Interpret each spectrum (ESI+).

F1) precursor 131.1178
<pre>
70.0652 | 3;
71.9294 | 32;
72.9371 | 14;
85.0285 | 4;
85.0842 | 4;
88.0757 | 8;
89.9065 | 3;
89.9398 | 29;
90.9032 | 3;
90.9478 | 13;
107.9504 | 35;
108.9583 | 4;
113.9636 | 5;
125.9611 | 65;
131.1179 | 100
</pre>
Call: Ion formula C6H15N2O+; adduct and structure open. Much of the strong signal is not assigned to this ion. Observed at 176 s.

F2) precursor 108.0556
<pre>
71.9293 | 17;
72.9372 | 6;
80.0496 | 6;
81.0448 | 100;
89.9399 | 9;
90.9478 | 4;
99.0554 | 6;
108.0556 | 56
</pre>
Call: Ion C5H6N3+, likely [M+H]+ of C5H5N3; structure open. Estimated probability 0.89. Observed at 176 s.
Peak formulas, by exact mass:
108.0556 = C5H6N3+ (precursor)
81.0448 = C4H5N2+ (loss of HCN)
Candidates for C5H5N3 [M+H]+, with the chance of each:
2-(1H-pyrazol-5-yl)acetonitrile, N#CCc1ccn[nH]1 (7%)
2-(1H-imidazol-5-yl)acetonitrile, N#CCc1cnc[nH]1 (7%)
something else (86%)

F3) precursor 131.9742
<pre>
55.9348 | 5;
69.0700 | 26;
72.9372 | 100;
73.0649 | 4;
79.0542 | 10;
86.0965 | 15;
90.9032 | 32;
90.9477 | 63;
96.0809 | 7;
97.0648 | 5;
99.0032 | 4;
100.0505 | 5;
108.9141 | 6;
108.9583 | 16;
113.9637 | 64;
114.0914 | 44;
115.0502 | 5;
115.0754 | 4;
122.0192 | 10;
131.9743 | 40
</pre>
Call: Likely iron adduct ion: FeC2H6NO2+. Estimated probability 0.97. Observed at 177 s.

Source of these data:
Source: Homo sapiens
Sample metadata: material: plasma; method: LC-MS/MS positive, data-dependent MS2 setting IE1
Project: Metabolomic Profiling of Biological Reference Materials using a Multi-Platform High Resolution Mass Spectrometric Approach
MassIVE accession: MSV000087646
